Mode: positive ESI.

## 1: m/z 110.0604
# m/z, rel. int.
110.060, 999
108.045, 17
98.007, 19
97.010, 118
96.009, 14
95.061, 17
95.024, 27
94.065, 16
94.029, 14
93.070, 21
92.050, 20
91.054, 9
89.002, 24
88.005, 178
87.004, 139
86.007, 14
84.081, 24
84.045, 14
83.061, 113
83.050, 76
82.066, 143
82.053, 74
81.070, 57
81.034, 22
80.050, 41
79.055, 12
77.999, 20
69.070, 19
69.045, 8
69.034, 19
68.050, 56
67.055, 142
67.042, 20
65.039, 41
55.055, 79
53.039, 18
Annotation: Ion formula C6H8NO+; adduct and structure open. A better scan would help confirm this. Retention 2.5 min.

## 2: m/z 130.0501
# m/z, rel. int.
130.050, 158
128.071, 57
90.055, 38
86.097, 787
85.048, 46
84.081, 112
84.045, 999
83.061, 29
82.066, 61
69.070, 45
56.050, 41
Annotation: [M+H]+ of C5H7NO3; probably Pyroglutamic acid, O=C1CCC(C(=O)O)N1 or a near isomer. Likely class: Carboxylic acids and derivatives. Retention 2.5 min.
Possible structures for C5H7NO3 [M+H]+ (probability): Pyroglutamic acid, O=C1CCC(C(=O)O)N1: 0.38; 4-hydroxy-2,3-dihydro-1H-pyrrole-2-carboxylic acid, O=C(O)C1CC(O)=CN1: 0.03; other: 0.59
Peak assignments: 56.050: C3H6N+; 84.045: C4H6NO+; 130.050: C5H8NO3+ (precursor)

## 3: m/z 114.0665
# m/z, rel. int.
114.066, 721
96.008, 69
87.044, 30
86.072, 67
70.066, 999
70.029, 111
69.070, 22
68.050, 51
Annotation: Likely formula C4H7N3O ([M+H]+, ion C4H8N3O+). Retention 2.5 min.

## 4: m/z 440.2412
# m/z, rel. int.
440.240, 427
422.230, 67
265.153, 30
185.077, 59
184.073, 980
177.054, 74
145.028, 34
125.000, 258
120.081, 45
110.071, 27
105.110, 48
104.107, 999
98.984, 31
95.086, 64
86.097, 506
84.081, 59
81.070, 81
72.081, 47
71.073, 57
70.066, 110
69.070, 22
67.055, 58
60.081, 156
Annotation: Tentatively the lipid PC 11:0 (C19H38NO8P, [M+H]+). Retention 2.4 min.
Peak assignments: 60.081: C3H10N+; 67.055: C5H7+; 70.066: C4H8N+; 72.081: C4H10N+; 81.070: C6H9+; 84.081: C5H10N+; 86.097: C5H12N+; 95.086: C7H11+; 104.107: C5H14NO+; 120.081: C8H10N+; 125.000: C2H6O4P+; 184.073: C5H15NO4P+; 422.230: C19H37NO7P+; 440.240: C19H39NO8P+ (precursor)

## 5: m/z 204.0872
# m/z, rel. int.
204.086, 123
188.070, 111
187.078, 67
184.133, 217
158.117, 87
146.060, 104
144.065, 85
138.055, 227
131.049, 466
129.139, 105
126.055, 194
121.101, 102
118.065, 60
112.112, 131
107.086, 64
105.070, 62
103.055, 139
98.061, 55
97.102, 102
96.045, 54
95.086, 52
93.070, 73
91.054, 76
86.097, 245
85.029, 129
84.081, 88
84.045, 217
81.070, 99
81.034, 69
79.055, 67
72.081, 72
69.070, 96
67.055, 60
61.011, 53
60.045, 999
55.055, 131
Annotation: Ion formula C8H14NO5+; adduct and structure open. A better scan would help confirm this. Retention 2.4 min.
Possible structures for C8H15NO6 [M+H-H2O]+ (probability): N-Acetyl-glucopyranosylamine, CC(=O)NC1OC(CO)C(O)C(O)C1O: 0.08; N-acetylglucosamine, CC(=O)NC1C(O)OC(CO)C(O)C1O: 0.03; other: 0.89
Peak assignments: 55.055: C4H7+; 60.045: C2H6NO+; 67.055: C5H7+; 69.070: C5H9+; 72.081: C4H10N+; 79.055: C6H7+; 81.034: C5H5O+; 81.070: C6H9+; 84.045: C4H6NO+; 84.081: C5H10N+; 85.029: C4H5O2+; 86.097: C5H12N+; 91.054: C7H7+; 93.070: C7H9+; 95.086: C7H11+; 96.045: C5H6NO+; 97.102: C7H13+; 98.061: C5H8NO+; 126.055: C6H8NO2+; 138.055: C7H8NO2+; 144.065: C6H10NO3+; 204.086: C8H14NO5+ (precursor)

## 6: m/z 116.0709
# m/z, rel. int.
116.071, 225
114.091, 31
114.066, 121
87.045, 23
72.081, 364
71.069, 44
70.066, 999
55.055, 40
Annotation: [M+H]+ of C5H9NO2; best candidate, uncertain: Proline, O=C(O)C1CCCN1. Likely class: Carboxylic acids and derivatives. Retention 2.5 min.
Possible structures for C5H9NO2 [M+H]+ (probability): Proline, O=C(O)C1CCCN1: 0.68; 2-imino-3-methylbutanoic acid, CC(C)C(=N)C(=O)O: 0.04; 2-(prop-1-enylamino)acetic acid, CC=CNCC(=O)O: 0.03; other: 0.25
Peak assignments: 70.066: C4H8N+; 72.081: C4H10N+; 116.071: C5H10NO2+ (precursor)

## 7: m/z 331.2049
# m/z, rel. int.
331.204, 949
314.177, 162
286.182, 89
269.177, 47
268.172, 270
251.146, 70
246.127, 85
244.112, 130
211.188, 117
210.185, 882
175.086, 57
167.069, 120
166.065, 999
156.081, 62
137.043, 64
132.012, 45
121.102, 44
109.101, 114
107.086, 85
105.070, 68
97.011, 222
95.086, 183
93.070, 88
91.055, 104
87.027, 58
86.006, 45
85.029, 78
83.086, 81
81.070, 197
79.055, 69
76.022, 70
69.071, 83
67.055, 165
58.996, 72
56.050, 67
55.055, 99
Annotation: Likely formula C16H30N2O3S ([M+H]+, ion C16H31N2O3S+). A better scan would help confirm this. Retention 2.5 min.
Peak assignments: 55.055: C4H7+; 56.050: C3H6N+; 58.996: C2H3S+; 67.055: C5H7+; 69.071: C5H9+; 76.022: C2H6NS+; 79.055: C6H7+; 81.070: C6H9+; 83.086: C6H11+; 85.029: C4H5O2+; 86.006: C3H4NS+; 87.027: C4H7S+; 91.055: C7H7+; 93.070: C7H9+; 95.086: C7H11+; 97.011: C5H5S+; 105.070: C8H9+; 107.086: C8H11+; 109.101: C8H13+; 121.102: C9H13+; 132.012: C4H6NO2S+; 137.043: C8H9S+; 156.081: C11H10N+; 175.086: C10H11N2O+; 210.185: C13H24NO+; 251.146: C15H23OS+; 268.172: C15H26NOS+; 314.177: C16H28NO3S+; 331.204: C16H31N2O3S+ (precursor)

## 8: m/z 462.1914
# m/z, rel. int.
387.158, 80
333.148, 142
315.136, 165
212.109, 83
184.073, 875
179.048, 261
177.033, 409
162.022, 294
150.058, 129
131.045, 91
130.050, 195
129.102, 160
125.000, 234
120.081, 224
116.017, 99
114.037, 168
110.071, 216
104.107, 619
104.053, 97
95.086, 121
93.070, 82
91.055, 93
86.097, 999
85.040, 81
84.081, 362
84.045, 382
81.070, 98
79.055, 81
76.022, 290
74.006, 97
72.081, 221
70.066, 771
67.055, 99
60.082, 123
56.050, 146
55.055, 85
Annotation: Small ions: 130.050 C5H8NO3+, 120.081 C8H10N+, 110.071 C5H8N3+, 104.107 C5H14NO+, 95.086 C7H11+, 93.070 C7H9+, 91.055 C7H7+, 86.097 C5H12N+, 85.040 C3H5N2O+, 84.081 C5H10N+, 84.045 C4H6NO+, 81.070 C6H9+, 79.055 C6H7+, 72.081 C4H10N+, 70.066 C4H8N+, 67.055 C5H7+, 60.082 C3H10N+, 56.050 C3H6N+, 55.055 C4H7+. Tentative formulas, best first: C19H32N3O8S+, score 0.14. Retention 2.4 min.

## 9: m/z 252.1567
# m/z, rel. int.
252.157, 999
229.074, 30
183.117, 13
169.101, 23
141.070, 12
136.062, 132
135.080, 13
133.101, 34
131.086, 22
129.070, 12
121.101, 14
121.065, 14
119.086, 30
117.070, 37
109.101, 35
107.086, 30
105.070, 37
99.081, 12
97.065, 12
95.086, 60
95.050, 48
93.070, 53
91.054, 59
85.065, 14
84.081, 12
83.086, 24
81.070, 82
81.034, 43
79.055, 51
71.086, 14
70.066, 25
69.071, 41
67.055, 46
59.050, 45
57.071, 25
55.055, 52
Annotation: Ion formula C12H23NNaO3+; adduct and structure open. This ion alone may not settle the call. Retention 2.5 min.
Peak assignments: 55.055: C4H7+; 57.071: C4H9+; 59.050: C3H7O+; 67.055: C5H7+; 69.071: C5H9+; 70.066: C4H8N+; 71.086: C5H11+; 79.055: C6H7+; 81.034: C5H5O+; 81.070: C6H9+; 83.086: C6H11+; 84.081: C5H10N+; 85.065: C5H9O+; 91.054: C7H7+; 93.070: C7H9+; 95.050: C6H7O+; 95.086: C7H11+; 97.065: C6H9O+; 99.081: C6H11O+; 105.070: C8H9+; 107.086: C8H11+; 109.101: C8H13+; 117.070: C9H9+; 119.086: C9H11+; 121.065: C8H9O+; 121.101: C9H13+; 129.070: C10H9+; 131.086: C10H11+; 133.101: C10H13+; 135.080: C9H11O+; 252.157: C12H23NNaO3+ (precursor)

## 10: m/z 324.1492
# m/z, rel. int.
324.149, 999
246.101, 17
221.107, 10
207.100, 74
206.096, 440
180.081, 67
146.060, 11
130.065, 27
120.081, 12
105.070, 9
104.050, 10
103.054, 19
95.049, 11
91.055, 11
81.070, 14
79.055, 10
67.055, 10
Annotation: Likely formula C22H17N3 ([M+H]+, ion C22H18N3+). Retention 2.5 min.
Possible structures for C22H17N3 [M+H]+ (probability): C(=Cc1nnc(-c2ccccc2)n1-c1ccccc1)c1ccccc1 (in silico): 0.17; other: 0.83
Peak assignments: 103.054: C8H7+; 130.065: C9H8N+; 180.081: C13H10N+; 206.096: C15H12N+; 324.149: C22H18N3+ (precursor)

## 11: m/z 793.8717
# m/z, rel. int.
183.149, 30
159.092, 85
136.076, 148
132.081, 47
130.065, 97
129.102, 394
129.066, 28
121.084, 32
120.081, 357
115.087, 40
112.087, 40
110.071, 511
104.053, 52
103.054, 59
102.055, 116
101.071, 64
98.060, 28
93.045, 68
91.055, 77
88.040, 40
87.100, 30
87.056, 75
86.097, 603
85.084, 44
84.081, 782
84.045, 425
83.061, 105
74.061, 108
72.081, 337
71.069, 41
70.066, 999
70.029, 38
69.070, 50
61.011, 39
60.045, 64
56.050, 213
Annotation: Small ions: 159.092 C10H11N2+, 130.065 C9H8N+, 120.081 C8H10N+, 110.071 C5H8N3+, 103.054 C8H7+, 102.055 C4H8NO2+, 101.071 C4H9N2O+, 93.045 C5H5N2+, 91.055 C7H7+, 87.056 C3H7N2O+, 86.097 C5H12N+, 84.081 C5H10N+, 84.045 C4H6NO+, 83.061 C4H7N2+, 74.061 C3H8NO+, 72.081 C4H10N+, 70.066 C4H8N+, 69.070 C5H9+, 60.045 C2H6NO+, 56.050 C3H6N+. Retention 2.4 min.

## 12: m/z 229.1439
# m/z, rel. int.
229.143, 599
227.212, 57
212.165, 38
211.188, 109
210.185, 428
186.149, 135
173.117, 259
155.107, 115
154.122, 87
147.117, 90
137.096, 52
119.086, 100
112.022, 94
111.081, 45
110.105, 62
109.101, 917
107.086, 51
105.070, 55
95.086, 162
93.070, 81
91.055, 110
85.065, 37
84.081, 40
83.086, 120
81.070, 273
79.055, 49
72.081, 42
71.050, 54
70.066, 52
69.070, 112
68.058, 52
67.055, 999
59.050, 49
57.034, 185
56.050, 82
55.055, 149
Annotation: Likely formula C12H20O4 ([M+H]+, ion C12H21O4+). A better scan would help confirm this. Retention 2.4 min.
Peak assignments: 55.055: C4H7+; 57.034: C3H5O+; 59.050: C3H7O+; 67.055: C5H7+; 69.070: C5H9+; 71.050: C4H7O+; 79.055: C6H7+; 81.070: C6H9+; 83.086: C6H11+; 91.055: C7H7+; 93.070: C7H9+; 95.086: C7H11+; 105.070: C8H9+; 107.086: C8H11+; 109.101: C8H13+; 111.081: C7H11O+; 119.086: C9H11+; 137.096: C9H13O+; 147.117: C11H15+; 155.107: C9H15O2+; 173.117: C9H17O3+; 229.143: C12H21O4+ (precursor)

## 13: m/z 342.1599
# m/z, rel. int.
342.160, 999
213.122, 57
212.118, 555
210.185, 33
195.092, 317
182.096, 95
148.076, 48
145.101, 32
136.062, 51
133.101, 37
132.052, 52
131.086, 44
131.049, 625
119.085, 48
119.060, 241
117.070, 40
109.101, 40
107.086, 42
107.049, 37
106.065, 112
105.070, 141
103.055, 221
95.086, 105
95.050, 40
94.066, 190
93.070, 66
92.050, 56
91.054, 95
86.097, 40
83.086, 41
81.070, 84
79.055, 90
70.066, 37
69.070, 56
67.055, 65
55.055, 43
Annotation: [M+H]+ of C22H19N3O; best candidate, uncertain: N-(N,N'-diphenylcarbamimidoyl)-3-phenylprop-2-enamide, O=C(C=Cc1ccccc1)NC(=Nc1ccccc1)Nc1ccccc1. Retention 2.5 min.
Possible structures for C22H19N3O [M+H]+ (probability): N-(N,N'-diphenylcarbamimidoyl)-3-phenylprop-2-enamide, O=C(C=Cc1ccccc1)NC(=Nc1ccccc1)Nc1ccccc1: 0.68; other: 0.32
Peak assignments: 55.055: C4H7+; 67.055: C5H7+; 69.070: C5H9+; 70.066: C4H8N+; 79.055: C6H7+; 81.070: C6H9+; 83.086: C6H11+; 91.054: C7H7+; 92.050: C6H6N+; 93.070: C7H9+; 94.066: C6H8N+; 95.050: C6H7O+; 95.086: C7H11+; 103.055: C8H7+; 105.070: C8H9+; 106.065: C7H8N+; 107.049: C7H7O+; 107.086: C8H11+; 109.101: C8H13+; 117.070: C9H9+; 119.060: C7H7N2+; 119.085: C9H11+; 131.049: C9H7O+; 131.086: C10H11+; 133.101: C10H13+; 145.101: C11H13+; 148.076: C9H10NO+; 182.096: C13H12N+; 195.092: C13H11N2+; 212.118: C13H14N3+; 342.160: C22H20N3O+ (precursor)

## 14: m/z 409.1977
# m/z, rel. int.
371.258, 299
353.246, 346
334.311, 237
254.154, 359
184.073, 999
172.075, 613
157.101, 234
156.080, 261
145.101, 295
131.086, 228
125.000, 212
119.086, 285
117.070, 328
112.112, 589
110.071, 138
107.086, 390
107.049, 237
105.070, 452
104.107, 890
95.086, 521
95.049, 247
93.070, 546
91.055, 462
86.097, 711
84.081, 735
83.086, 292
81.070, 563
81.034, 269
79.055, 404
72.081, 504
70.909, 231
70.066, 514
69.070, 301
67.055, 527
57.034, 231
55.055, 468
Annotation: Small ions: 157.101 C12H13+, 145.101 C11H13+, 131.086 C10H11+, 119.086 C9H11+, 117.070 C9H9+, 112.112 C7H14N+, 110.071 C5H8N3+, 107.086 C8H11+, 105.070 C8H9+, 104.107 C5H14NO+, 95.086 C7H11+, 95.049 C6H7O+, 93.070 C7H9+, 91.055 C7H7+, 86.097 C5H12N+, 84.081 C5H10N+, 83.086 C6H11+, 81.070 C6H9+, 81.034 C5H5O+, 79.055 C6H7+, 72.081 C4H10N+, 70.066 C4H8N+, 69.070 C5H9+, 67.055 C5H7+, 57.034 C3H5O+, 55.055 C4H7+. Retention 2.5 min.

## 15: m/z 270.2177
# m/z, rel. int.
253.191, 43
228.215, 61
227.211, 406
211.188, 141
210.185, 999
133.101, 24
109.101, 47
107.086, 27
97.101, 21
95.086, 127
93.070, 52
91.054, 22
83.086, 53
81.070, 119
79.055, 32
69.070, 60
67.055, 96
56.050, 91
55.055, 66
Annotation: Likely formula C14H27N3O2 ([M+H]+, ion C14H28N3O2+). Retention 2.5 min.
Peak assignments: 55.055: C4H7+; 56.050: C3H6N+; 67.055: C5H7+; 69.070: C5H9+; 81.070: C6H9+; 83.086: C6H11+; 93.070: C7H9+; 95.086: C7H11+; 109.101: C8H13+; 210.185: C13H24NO+; 227.211: C13H27N2O+; 253.191: C14H25N2O2+

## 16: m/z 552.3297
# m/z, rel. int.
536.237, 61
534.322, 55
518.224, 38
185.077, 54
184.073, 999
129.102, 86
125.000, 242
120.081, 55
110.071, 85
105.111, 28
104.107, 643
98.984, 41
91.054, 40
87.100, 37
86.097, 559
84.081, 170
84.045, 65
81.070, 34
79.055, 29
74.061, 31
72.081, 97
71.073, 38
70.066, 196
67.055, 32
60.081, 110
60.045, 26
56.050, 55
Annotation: Tentatively the lipid PC 18:1;O (C26H50NO9P, [M+H]+). Retention 2.5 min.
Peak assignments: 56.050: C3H6N+; 60.081: C3H10N+; 70.066: C4H8N+; 72.081: C4H10N+; 84.045: C4H6NO+; 84.081: C5H10N+; 86.097: C5H12N+; 98.984: H4O4P+; 104.107: C5H14NO+; 120.081: C8H10N+; 125.000: C2H6O4P+; 184.073: C5H15NO4P+; 534.322: C26H49NO8P+

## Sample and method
Species: Mus musculus
Acquired on: Q Exactive Plus
Treatment: infected, vehicle (water)
Material: oesophagus
Time: 17 days after infection
Strain: C3H/HeJ
Health: acute Chagas disease
Method: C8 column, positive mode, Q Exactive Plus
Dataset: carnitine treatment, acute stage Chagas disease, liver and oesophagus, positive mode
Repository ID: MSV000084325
